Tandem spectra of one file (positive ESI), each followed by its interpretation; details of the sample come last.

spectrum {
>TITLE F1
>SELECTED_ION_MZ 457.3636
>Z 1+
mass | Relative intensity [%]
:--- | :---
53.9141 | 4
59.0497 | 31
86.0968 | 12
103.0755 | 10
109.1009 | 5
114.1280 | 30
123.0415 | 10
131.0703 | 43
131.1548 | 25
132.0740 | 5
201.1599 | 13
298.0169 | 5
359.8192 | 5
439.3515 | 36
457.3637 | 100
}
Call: Low-mass fragments fit 131.1548 C7H19N2+, 131.0703 C6H11O3+, 114.1280 C7H16N+, 109.1009 C8H13+, 103.0755 C5H11O2+, 86.0968 C5H12N+, 59.0497 C3H7O+. Formula: undetermined. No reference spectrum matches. Retention time: 4.3 min.

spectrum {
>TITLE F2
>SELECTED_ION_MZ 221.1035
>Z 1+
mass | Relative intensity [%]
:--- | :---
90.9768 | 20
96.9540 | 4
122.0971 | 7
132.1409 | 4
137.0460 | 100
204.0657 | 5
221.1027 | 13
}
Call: Likely formula C10H12N4O2 ([M+H]+, ion C10H13N4O2+). Retention time: 0.8 min.
Peak formulas, by exact mass: 221.1027 C10H13N4O2+ precursor; 137.0460 C5H5N4O+ (C5H8O lost); 122.0971 C8H12N+ (C2HN3O2 lost)

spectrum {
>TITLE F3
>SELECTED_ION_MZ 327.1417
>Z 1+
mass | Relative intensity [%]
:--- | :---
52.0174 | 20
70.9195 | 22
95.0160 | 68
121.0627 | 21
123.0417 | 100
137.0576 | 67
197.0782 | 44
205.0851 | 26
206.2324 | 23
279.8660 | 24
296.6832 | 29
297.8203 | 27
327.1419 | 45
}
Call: Tentative composition C14H24NaO7+. This spectrum alone may not be enough to confirm it. Retention time: 6.7 min.

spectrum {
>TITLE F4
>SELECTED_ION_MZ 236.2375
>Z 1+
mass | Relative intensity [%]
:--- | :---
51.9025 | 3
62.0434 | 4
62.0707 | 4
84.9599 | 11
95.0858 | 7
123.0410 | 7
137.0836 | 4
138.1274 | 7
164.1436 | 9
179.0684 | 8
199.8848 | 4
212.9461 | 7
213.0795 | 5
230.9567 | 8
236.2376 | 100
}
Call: Tentative composition C16H30N+. This scan alone may not settle the call. Retention time: 4.9 min.

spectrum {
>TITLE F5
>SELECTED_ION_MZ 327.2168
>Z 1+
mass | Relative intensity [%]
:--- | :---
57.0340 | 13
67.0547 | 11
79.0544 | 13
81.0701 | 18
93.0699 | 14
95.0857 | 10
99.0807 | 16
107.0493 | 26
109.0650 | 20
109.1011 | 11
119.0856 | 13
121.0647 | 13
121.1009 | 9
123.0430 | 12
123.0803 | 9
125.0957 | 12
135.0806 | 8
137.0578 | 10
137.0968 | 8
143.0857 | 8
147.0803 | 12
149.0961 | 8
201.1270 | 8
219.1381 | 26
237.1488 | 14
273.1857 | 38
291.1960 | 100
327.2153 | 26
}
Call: Likely formula C18H30O5 ([M+H]+, ion C18H31O5+). Retention time: 3.6 min.
Peak formulas, by exact mass: 327.2153 C18H31O5+ precursor; 291.1960 C18H27O3+ (2 H2O lost); 273.1857 C18H25O2+ (3 H2O lost); 237.1488 C14H21O3+ (C4H10O2 lost); 149.0961 C10H13O+; 147.0803 C10H11O+; 143.0857 C11H11+; 137.0968 C9H13O+; 135.0806 C9H11O+; 125.0957 C8H13O+; 123.0803 C8H11O+; 121.1009 C9H13+; 121.0647 C8H9O+; 119.0856 C9H11+; 109.1011 C8H13+; 109.0650 C7H9O+; 107.0493 C7H7O+; 99.0807 C6H11O+; 95.0857 C7H11+; 93.0699 C7H9+; 81.0701 C6H9+; 79.0544 C6H7+; 67.0547 C5H7+; 57.0340 C3H5O+

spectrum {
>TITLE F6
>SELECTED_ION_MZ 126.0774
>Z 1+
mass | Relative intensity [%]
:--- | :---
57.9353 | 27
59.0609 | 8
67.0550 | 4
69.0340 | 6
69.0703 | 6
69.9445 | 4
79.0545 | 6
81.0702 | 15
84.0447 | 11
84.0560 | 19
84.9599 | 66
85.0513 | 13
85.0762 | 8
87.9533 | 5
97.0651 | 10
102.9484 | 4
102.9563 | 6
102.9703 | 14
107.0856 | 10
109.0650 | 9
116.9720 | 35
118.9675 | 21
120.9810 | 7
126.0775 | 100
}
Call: Composition C4H8N5+; not identified further. Retention time: 8.3 min.

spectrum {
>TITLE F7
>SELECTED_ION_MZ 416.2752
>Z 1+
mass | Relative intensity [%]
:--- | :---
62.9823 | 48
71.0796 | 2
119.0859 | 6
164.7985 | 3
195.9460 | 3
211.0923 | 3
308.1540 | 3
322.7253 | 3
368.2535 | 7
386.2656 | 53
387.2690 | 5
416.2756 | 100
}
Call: Losses from the precursor: CH2O to 386.2656. Low-mass fragments fit 119.0859 C9H11+. Formula: undetermined. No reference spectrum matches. Retention time: 7.6 min.

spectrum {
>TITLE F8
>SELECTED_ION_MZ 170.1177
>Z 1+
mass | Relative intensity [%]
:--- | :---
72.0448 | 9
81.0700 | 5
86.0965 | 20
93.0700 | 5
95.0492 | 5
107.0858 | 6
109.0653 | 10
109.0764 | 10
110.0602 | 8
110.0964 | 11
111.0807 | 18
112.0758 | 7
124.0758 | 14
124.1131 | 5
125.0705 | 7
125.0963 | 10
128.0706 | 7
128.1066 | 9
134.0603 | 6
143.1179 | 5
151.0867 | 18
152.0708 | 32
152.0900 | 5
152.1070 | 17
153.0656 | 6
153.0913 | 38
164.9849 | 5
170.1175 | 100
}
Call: Likely formula C9H15NO2 ([M+H]+, ion C9H16NO2+). Retention time: 0.5 min.
Peak formulas, by exact mass: 170.1175 C9H16NO2+ precursor; 153.0913 C9H13O2+ (NH3 lost); 152.1070 C9H14NO+ (H2O lost); 128.1066 C7H14NO+ (C2H2O lost); 128.0706 C6H10NO2+ (C3H6 lost); 125.0963 C8H13O+ (CH3NO lost); 124.1131 C8H14N+ (CH2O2 lost); 124.0758 C7H10NO+ (C2H6O lost); 112.0758 C6H10NO+ (C3H6O lost); 111.0807 C7H11O+ (C2H5NO lost); 110.0964 C7H12N+ (C2H4O2 lost); 110.0602 C6H8NO+ (C3H8O lost); 109.0653 C7H9O+ (C2H7NO lost); 107.0858 C8H11+ (CH5NO2 lost); 95.0492 C6H7O+ (C3H9NO lost); 93.0700 C7H9+ (C2H7NO2 lost); 86.0965 C5H12N+ (C4H4O2 lost); 81.0700 C6H9+ (C3H7NO2 lost); 72.0448 C3H6NO+ (C6H10O lost)

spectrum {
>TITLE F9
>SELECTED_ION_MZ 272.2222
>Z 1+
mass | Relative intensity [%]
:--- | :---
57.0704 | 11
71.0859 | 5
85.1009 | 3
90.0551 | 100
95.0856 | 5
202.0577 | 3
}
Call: Likely formula C15H29NO3 ([M+H]+, ion C15H30NO3+). Likely class: Carboxylic acids and derivatives. Retention time: 6.1 min.
Chance of each structure for C15H29NO3 [M+H]+: 30% 2-(dodecanoylamino)propanoic acid, CCCCCCCCCCCC(=O)NC(C)C(=O)O; 13% N-Dodecanoyl-N-methylglycine, CCCCCCCCCCCC(=O)N(C)CC(=O)O; 57% none of these
Peak formulas, by exact mass: 95.0856 C7H11+; 90.0551 C3H8NO2+; 71.0859 C5H11+; 57.0704 C4H9+

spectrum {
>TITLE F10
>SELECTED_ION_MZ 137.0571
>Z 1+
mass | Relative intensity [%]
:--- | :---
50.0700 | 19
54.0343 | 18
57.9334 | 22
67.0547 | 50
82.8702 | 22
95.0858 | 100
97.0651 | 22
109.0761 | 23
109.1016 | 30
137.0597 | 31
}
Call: Tentative composition C6H10NaO2+. May be an in-source fragment. Retention time: 10.5 min.

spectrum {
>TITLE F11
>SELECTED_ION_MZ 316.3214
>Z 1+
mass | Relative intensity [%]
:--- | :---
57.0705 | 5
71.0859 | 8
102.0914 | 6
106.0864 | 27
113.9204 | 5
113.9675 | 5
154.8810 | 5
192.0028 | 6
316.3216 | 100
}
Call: Composition C19H42NO2+; not identified further. Likely class: Fatty Acyls. Retention time: 5.7 min.
Chance of each structure for C19H38O2 [M+NH4]+: 30% Methyl stearate, CCCCCCCCCCCCCCCCCC(=O)OC; 16% FA 19:0, CCCCCCCCCCCCCCCCCCC(=O)O; 54% none of these
Peak formulas, by exact mass: 316.3216 C19H42NO2+ precursor; 106.0864 C4H12NO2+; 102.0914 C5H12NO+; 71.0859 C5H11+; 57.0705 C4H9+

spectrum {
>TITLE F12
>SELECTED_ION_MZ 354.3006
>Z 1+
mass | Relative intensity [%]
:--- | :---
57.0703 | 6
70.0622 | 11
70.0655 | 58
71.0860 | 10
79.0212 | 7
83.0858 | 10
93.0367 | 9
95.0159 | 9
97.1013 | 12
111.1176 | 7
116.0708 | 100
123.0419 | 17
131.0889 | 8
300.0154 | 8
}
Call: [M+H]+ of C21H39NO3; a weak lead is N-Palmitoyl proline, CCCCCCCCCCCCCCCC(=O)N1CCCC1C(=O)O or something close to it. Likely class: Carboxylic acids and derivatives. Retention time: 7.8 min.
Chance of each structure for C21H39NO3 [M+H]+: 56% N-Palmitoyl proline, CCCCCCCCCCCCCCCC(=O)N1CCCC1C(=O)O; 44% none of these
Peak formulas, by exact mass: 116.0708 C5H10NO2+; 111.1176 C8H15+; 97.1013 C7H13+; 83.0858 C6H11+; 71.0860 C5H11+; 70.0655 C4H8N+; 57.0703 C4H9+

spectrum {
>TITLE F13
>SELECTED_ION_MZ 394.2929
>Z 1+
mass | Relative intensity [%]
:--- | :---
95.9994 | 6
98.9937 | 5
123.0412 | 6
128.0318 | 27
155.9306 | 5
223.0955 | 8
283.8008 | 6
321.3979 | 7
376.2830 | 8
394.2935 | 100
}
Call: Likely Ser-C18:0, CCCCCCCCCCCCCCCCCC(=O)NC(CO)C(=O)O or a close isomer (C21H41NO4, [M+Na]+). Another ion of the same compound would help confirm this. Retention time: 7.6 min.
Peak formulas, by exact mass: 394.2935 C21H41NNaO4+ precursor; 376.2830 C21H39NNaO3+ (H2O lost); 128.0318 C3H7NNaO3+; 123.0412 C5H8NaO2+

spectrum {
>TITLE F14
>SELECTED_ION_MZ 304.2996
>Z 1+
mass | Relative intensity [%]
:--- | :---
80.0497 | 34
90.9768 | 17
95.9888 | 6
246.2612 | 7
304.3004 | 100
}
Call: Tentative composition C21H38N+. Retention time: 7.5 min.
Chance of each structure for C21H38N [M]+: 34% Cetylpyridinium, CCCCCCCCCCCCCCCC[n+]1ccccc1; 66% none of these
Peak formulas, by exact mass: 304.3004 C21H38N+ precursor; 80.0497 C5H6N+

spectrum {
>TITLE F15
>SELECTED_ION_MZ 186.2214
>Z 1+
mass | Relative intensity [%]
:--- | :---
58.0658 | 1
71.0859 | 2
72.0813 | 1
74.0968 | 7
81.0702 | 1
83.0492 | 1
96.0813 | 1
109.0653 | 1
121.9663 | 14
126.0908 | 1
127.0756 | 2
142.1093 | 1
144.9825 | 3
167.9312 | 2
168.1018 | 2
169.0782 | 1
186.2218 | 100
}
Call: Composition C12H28N+; not identified further. This scan alone may not settle the call. Retention time: 11.8 min.

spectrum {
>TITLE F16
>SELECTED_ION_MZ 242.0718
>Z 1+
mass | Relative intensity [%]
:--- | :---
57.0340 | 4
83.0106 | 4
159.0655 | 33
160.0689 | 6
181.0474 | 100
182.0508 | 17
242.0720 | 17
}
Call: [M+Na]+ of C9H14O6, probably triacetin, CC(=O)OCC(COC(C)=O)OC(C)=O. Likely class: Glycerolipids. The selected precursor is its M+1 isotope peak. Retention time: 2.9 min.

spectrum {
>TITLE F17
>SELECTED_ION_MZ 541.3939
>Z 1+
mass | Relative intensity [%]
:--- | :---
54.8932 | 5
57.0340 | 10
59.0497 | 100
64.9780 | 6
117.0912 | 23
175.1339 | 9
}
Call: [M+H]+ of C27H56O10; best candidate, uncertain: PPG (9), CC(O)COC(C)COC(C)COC(C)COC(C)COC(C)COC(C)COC(C)COC(C)CO. Likely class: Organooxygen compounds. Retention time: 4.9 min.
Chance of each structure for C27H56O10 [M+H]+: 70% PPG (9), CC(O)COC(C)COC(C)COC(C)COC(C)COC(C)COC(C)COC(C)COC(C)CO; 30% none of these
Peak formulas, by exact mass: 175.1339 C9H19O3+; 117.0912 C6H13O2+; 59.0497 C3H7O+; 57.0340 C3H5O+

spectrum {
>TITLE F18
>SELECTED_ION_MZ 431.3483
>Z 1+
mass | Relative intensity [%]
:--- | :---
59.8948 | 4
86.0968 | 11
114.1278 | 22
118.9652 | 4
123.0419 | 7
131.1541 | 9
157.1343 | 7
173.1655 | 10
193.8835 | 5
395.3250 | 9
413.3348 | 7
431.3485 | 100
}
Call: Tentative composition C23H47N2O5+. Retention time: 3.7 min.
Peak formulas, by exact mass: 431.3485 C23H47N2O5+ precursor; 173.1655 C9H21N2O+; 157.1343 C8H17N2O+; 131.1541 C7H19N2+; 114.1278 C7H16N+; 86.0968 C5H12N+

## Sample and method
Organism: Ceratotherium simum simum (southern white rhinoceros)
Instrument: Q Exactive
Sex: female
Latitude and longitude as deposited: 32.88 N, 117.23 W
Extract: methanol-water (1:1)
Method: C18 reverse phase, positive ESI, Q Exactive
Health: healthy
Setting: zoo
Material: feces
Data set: SD Zoo - Rhino fecal samples 2019
